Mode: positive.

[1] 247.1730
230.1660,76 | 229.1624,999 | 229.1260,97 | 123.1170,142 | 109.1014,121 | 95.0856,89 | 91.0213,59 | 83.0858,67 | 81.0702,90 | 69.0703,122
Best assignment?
Tentative composition C13H27O2S+. Estimated probability 0.51. RT = 2.6 min.
Annotated peaks: 229.1624 C13H25OS+ (loss of H2O) | 123.1170 C9H15+ (loss of C4H12O2S) | 109.1014 C8H13+ (loss of C5H14O2S) | 95.0856 C7H11+ (loss of C6H16O2S) | 91.0213 C3H7OS+ (loss of C10H20O) | 83.0858 C6H11+ (loss of C7H16O2S) | 81.0702 C6H9+ (loss of C7H18O2S) | 69.0703 C5H9+ (loss of C8H18O2S)

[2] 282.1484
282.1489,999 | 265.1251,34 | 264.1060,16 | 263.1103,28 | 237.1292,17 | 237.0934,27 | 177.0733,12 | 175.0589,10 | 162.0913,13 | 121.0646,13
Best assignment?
Tentative composition C18H20NO2+. A better scan would help confirm this. RT = 2.8 min

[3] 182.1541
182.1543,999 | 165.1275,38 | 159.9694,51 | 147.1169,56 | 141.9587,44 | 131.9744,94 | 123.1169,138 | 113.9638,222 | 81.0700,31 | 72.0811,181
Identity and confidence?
Ion formula C11H20NO+; adduct and structure open. Another ion of the same compound would help confirm this. Estimated probability 0.94. RT = 2.8 min.
Annotated peaks: 182.1543 precursor | 165.1275 C11H17O+ (loss of NH3) | 147.1169 C11H15+ (loss of H2O + NH3) | 123.1169 C9H15+ (loss of C2H5NO) | 81.0700 C6H9+ (loss of C5H11NO) | 72.0811 C4H10N+ (loss of C7H10O)

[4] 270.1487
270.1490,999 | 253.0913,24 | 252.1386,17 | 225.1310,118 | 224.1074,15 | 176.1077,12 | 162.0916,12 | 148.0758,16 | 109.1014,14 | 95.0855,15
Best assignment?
Tentative composition C17H20NO2+. RT = 3.0 min

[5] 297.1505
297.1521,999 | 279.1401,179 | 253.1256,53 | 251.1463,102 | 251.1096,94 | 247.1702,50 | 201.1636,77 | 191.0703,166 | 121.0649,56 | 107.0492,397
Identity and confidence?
Neutral losses: H2O to 279.1401, CH2O2 to 251.1463, C2H6O to 251.1096. RT = 2.8 min

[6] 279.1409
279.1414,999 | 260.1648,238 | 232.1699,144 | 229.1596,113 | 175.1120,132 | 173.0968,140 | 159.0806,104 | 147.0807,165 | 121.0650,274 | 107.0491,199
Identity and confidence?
No confident match or formula. RT = 2.8 min

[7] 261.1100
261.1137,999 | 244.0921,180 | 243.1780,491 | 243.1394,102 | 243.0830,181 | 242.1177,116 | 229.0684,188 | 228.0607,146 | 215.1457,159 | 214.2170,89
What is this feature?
Unknown. RT = 3.0 min

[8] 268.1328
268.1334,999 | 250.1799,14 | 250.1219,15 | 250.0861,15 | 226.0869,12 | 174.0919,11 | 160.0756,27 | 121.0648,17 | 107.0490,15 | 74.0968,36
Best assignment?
Tentative composition C17H18NO2+. RT = 2.7 min

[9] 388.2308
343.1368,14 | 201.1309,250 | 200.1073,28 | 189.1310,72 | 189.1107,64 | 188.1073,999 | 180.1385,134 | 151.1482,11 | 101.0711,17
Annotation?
Tentative composition C19H34NO7+. A better scan would help confirm this. Estimated probability 0.55. RT = 3.0 min.
Annotated peaks: 188.1073 C12H14NO+ | 180.1385 C11H18NO+

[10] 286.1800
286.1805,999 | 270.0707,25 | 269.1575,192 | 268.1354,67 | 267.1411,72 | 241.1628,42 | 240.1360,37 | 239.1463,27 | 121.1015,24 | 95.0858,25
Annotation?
Tentative composition C18H24NO2+. RT = 3.0 min

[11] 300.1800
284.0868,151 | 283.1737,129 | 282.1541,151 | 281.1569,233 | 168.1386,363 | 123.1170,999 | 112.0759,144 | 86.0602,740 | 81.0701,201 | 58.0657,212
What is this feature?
Tentative composition C15H26NO5+. Estimated probability 0.81. RT = 3.0 min.
Annotated peaks: 168.1386 C10H18NO+ (loss of C5H8O4) | 123.1170 C9H15+ (loss of C6H11NO5) | 112.0759 C6H10NO+ (loss of C9H16O4) | 86.0602 C4H8NO+ | 81.0701 C6H9+ | 58.0657 C3H8N+

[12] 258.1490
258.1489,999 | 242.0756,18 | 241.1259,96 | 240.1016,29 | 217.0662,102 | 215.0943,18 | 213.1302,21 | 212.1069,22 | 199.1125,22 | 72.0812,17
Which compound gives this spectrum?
Tentative composition C16H20NO2+. RT = 2.6 min

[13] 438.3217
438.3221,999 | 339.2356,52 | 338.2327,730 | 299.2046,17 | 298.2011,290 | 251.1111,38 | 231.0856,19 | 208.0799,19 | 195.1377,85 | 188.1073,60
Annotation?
Tentative composition C25H44NO5+. A better scan would help confirm this. Estimated probability 0.80. RT = 3.0 min.
Annotated peaks: 438.3221 precursor | 338.2327 C19H32NO4+ (loss of C6H12O) | 298.2011 C16H28NO4+ (loss of C9H16O) | 195.1377 C12H19O2+ | 188.1073 C12H14NO+

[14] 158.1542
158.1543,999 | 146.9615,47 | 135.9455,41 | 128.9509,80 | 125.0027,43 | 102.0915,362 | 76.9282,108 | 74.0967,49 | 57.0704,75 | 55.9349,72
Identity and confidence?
Ion C9H20NO+, likely [M+H]+ of C9H19NO; structure open. Estimated probability 0.86. RT = 2.8 min.
Candidates for C9H19NO [M+H]+, with the chance of each: 3-methyl-N-(2-methylpropyl)butanamide, CC(C)CNC(=O)CC(C)C 0.06 | N-(2-methylpropyl)pentanamide, CCCCC(=O)NCC(C)C 0.06 | N,N-dibutylformamide, CCCCN(C=O)CCCC 0.05 | something else 0.83
Annotated peaks: 158.1543 precursor | 102.0915 C5H12NO+ (loss of C4H8) | 74.0967 C4H12N+ (loss of C5H8O) | 57.0704 C4H9+ (loss of C5H11NO)

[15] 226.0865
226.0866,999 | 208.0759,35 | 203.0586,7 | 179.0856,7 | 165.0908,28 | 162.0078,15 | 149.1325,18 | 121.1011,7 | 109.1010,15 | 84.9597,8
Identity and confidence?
Tentative composition C14H12NO2+. RT = 2.9 min

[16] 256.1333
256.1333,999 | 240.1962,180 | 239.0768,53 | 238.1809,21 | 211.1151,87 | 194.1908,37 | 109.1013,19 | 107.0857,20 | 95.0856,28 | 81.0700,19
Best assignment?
Ion formula C16H18NO2+; adduct and structure open. A better scan would help confirm this. RT = 2.9 min

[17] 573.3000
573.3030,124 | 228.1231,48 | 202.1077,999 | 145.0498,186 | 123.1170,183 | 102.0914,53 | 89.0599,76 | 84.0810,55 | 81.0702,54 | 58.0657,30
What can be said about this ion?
Fragments with one fitting formula: 123.1170 C9H15+, 89.0599 C4H9O2+, 84.0810 C5H10N+, 81.0702 C6H9+. Ranked ion formulas (unconfirmed): C27H45N2O11+ (score 0.09, explains 94%). RT = 2.6 min

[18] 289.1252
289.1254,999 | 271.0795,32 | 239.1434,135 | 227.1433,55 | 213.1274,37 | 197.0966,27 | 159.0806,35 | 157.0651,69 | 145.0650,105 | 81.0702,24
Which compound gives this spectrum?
Ion formula C11H22NaO7+; adduct and structure open. Another ion of the same compound would help confirm this. RT = 2.7 min

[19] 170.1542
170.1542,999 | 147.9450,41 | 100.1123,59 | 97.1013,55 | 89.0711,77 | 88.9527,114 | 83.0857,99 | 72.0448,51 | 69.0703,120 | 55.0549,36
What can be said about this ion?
Ion C10H20NO+, likely [M+H]+ of C10H19NO; structure open. Estimated probability 0.79. RT = 2.9 min.
Annotated peaks: 170.1542 precursor | 100.1123 C6H14N+ (loss of C4H6O) | 97.1013 C7H13+ (loss of C3H7NO) | 83.0857 C6H11+ (loss of C4H9NO) | 72.0448 C3H6NO+ (loss of C7H14) | 69.0703 C5H9+ (loss of C5H11NO) | 55.0549 C4H7+ (loss of C6H13NO)

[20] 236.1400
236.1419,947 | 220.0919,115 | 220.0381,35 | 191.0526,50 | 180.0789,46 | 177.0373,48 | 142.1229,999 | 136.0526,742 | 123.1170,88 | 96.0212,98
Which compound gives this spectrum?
Tentative composition C11H23ClNO2+. A better scan would help confirm this. Estimated probability 0.65. RT = 2.9 min.
Candidates for C11H22ClNO2 [M+H]+, with the chance of each: CC1(C)CC(O)CC(C)(C)N1OCCCl (in silico) 0.10 | something else 0.90
Annotated peaks: 236.1419 precursor | 180.0789 C7H15ClNO2+ (loss of C4H8) | 142.1229 C8H16NO+ (loss of C3H7ClO) | 136.0526 C5H11ClNO+ (loss of C6H12O) | 123.1170 C9H15+ (loss of C2H8ClNO2) | 96.0212 C2H7ClNO+ (loss of C9H16O)

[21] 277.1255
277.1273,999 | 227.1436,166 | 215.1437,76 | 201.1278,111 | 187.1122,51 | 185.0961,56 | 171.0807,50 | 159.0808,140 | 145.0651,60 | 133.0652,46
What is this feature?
Tentative composition C16H21O2S+. Estimated probability 0.52. RT = 2.6 min.
Annotated peaks: 277.1273 precursor | 227.1436 C16H19O+ (loss of H2OS) | 215.1437 C15H19O+ (loss of CH2OS) | 201.1278 C14H17O+ (loss of C2H4OS) | 187.1122 C13H15O+ (loss of C3H6OS) | 185.0961 C13H13O+ (loss of C3H8OS) | 171.0807 C12H11O+ (loss of C4H10OS) | 159.0808 C11H11O+ (loss of C5H10OS) | 145.0651 C10H9O+ (loss of C6H12OS) | 133.0652 C9H9O+ (loss of C7H12OS)

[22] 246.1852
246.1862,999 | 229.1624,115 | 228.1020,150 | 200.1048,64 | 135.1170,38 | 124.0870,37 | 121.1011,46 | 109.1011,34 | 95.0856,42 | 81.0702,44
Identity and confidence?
Tentative composition C16H24NO+. RT = 2.7 min

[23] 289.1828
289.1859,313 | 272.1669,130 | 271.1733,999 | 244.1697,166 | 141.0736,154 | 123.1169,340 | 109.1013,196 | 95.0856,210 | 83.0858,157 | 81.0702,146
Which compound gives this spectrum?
Tentative composition C15H29O3S+. Estimated probability 0.72. RT = 3.0 min.
Annotated peaks: 289.1859 precursor | 271.1733 C15H27O2S+ (loss of H2O) | 141.0736 C8H13S+ (loss of C7H16O3) | 123.1169 C9H15+ (loss of C6H14O3S) | 109.1013 C8H13+ (loss of C7H16O3S) | 95.0856 C7H11+ (loss of C8H18O3S) | 83.0858 C6H11+ | 81.0702 C6H9+

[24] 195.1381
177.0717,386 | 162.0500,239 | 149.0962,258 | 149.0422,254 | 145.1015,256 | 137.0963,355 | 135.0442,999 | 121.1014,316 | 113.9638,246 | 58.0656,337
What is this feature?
Ion formula C12H19O2+; adduct and structure open. RT = 2.9 min

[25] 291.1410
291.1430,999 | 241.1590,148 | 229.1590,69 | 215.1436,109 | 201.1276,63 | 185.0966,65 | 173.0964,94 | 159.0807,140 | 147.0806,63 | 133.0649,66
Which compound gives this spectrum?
Ranked ion formulas (unconfirmed): C17H23O2S+ (score 0.39, explains 84%). RT = 2.9 min

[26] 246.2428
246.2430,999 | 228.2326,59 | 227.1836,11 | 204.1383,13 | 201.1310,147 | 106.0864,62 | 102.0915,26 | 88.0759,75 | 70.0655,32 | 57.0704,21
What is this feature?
Ion formula C14H32NO2+; adduct and structure open. Estimated probability 1.00. RT = 3.0 min.
Annotated peaks: 246.2430 precursor | 228.2326 C14H30NO+ (loss of H2O) | 57.0704 C4H9+ (loss of C10H23NO2)

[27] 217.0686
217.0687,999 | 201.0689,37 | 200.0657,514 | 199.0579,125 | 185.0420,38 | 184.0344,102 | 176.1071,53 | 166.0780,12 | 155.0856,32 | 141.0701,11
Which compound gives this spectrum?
Ion C13H13OS+, likely [M+H]+ of C13H12OS; structure open. Estimated probability 0.76. RT = 2.8 min.
Candidates for C13H12OS [M+H]+, with the chance of each: 1-methylsulfinyl-4-phenylbenzene, CS(=O)c1ccc(-c2ccccc2)cc1 0.08 | 1-methylsulfinyl-2-phenylbenzene, CS(=O)c1ccccc1-c1ccccc1 0.06 | something else 0.86
Annotated peaks: 217.0687 precursor | 200.0657 C13H12S+• | 199.0579 C13H11S+ (loss of H2O) | 185.0420 C12H9S+ (loss of CH4O) | 184.0344 C12H8S+• | 155.0856 C12H11+ (loss of CH2OS)

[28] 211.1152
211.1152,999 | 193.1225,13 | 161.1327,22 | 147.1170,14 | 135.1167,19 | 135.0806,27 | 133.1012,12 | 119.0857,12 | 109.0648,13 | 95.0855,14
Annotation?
Tentative composition C12H19OS+. Estimated probability 0.89. RT = 2.7 min.
Annotated peaks: 211.1152 precursor | 161.1327 C12H17+ (loss of H2OS) | 147.1170 C11H15+ (loss of CH4OS) | 135.1167 C10H15+ (loss of C2H4OS) | 135.0806 C9H11O+ (loss of C3H8S) | 133.1012 C10H13+ (loss of C2H6OS) | 119.0857 C9H11+ (loss of C3H8OS) | 109.0648 C7H9O+ (loss of C5H10S) | 95.0855 C7H11+ (loss of C5H8OS)

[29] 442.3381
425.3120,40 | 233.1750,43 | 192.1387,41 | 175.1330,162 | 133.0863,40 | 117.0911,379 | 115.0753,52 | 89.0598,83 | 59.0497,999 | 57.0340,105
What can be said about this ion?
Likely PPG (7), CC(O)COC(C)COC(C)COC(C)COC(C)COC(C)COC(C)CO (C21H44O8, [M+NH4]+). Likely class: Organooxygen compounds. Estimated probability 0.85. RT = 3.0 min.
Candidates for C21H44O8 [M+NH4]+, with the chance of each: PPG (7), CC(O)COC(C)COC(C)COC(C)COC(C)COC(C)COC(C)CO 0.85 | CC(O)COCC(C)OCC(C)OCC(C)OCC(C)OCC(C)OCC(C)O 0.03 | something else 0.12
Annotated peaks: 233.1750 C12H25O4+ | 192.1387 C12H18NO+ | 175.1330 C9H19O3+ | 133.0863 C6H13O3+ | 117.0911 C6H13O2+ | 115.0753 C6H11O2+ | 89.0598 C4H9O2+ (piece *COC(C)CO) | 59.0497 C3H7O+ | 57.0340 C3H5O+

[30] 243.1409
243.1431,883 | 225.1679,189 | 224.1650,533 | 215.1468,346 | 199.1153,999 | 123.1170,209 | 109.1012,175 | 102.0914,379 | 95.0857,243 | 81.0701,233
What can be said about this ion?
Tentative composition C13H23O2S+. A better scan would help confirm this. Estimated probability 0.89. RT = 2.7 min.
Annotated peaks: 243.1431 precursor | 215.1468 C12H23OS+ (loss of CO) | 199.1153 C11H19OS+ (loss of C2H4O) | 123.1170 C9H15+ (loss of C4H8O2S) | 109.1012 C8H13+ (loss of C5H10O2S) | 95.0857 C7H11+ (loss of C6H12O2S) | 81.0701 C6H9+ (loss of C7H14O2S)

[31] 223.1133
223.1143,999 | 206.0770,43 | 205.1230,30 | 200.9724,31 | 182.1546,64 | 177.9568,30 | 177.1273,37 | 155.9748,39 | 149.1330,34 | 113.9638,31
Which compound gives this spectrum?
Tentative composition C11H20NaOS+. Another ion of the same compound would help confirm this. RT = 2.8 min

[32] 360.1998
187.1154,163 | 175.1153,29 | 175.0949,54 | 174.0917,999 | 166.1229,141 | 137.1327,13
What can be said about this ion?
Tentative composition C15H31NNaO7+. Another ion of the same compound would help confirm this. Estimated probability 0.52. RT = 2.6 min.
Annotated peaks: 174.0917 C11H12NO+ (loss of C4H19NaO6) | 166.1229 C10H16NO+ (loss of C5H15NaO6)

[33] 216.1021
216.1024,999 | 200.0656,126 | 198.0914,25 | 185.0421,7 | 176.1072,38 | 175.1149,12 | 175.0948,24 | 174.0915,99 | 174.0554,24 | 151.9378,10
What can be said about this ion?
Tentative composition C13H14NO2+. Estimated probability 0.60. RT = 2.8 min.
Annotated peaks: 216.1024 precursor | 198.0914 C13H12NO+ (loss of H2O) | 174.0915 C11H12NO+ (loss of C2H2O) | 174.0554 C10H8NO2+ (loss of C3H6)

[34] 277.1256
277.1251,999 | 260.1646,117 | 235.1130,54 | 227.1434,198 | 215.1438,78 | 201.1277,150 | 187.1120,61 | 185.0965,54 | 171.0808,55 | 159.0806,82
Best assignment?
Tentative composition C16H21O2S+. Estimated probability 0.52. RT = 3.0 min.
Annotated peaks: 277.1251 precursor | 227.1434 C16H19O+ (loss of H2OS) | 215.1438 C15H19O+ (loss of CH2OS) | 201.1277 C14H17O+ (loss of C2H4OS) | 187.1120 C13H15O+ (loss of C3H6OS) | 185.0965 C13H13O+ (loss of C3H8OS) | 171.0808 C12H11O+ (loss of C4H10OS) | 159.0806 C11H11O+ (loss of C5H10OS)

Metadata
Source given for the study: environmental samples
Mass spectrometer: Q Exactive
Preparation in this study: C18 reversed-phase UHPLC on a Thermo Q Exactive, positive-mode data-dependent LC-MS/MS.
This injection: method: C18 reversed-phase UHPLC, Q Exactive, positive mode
Dataset: EMP 500 Metabolomics
Keywords: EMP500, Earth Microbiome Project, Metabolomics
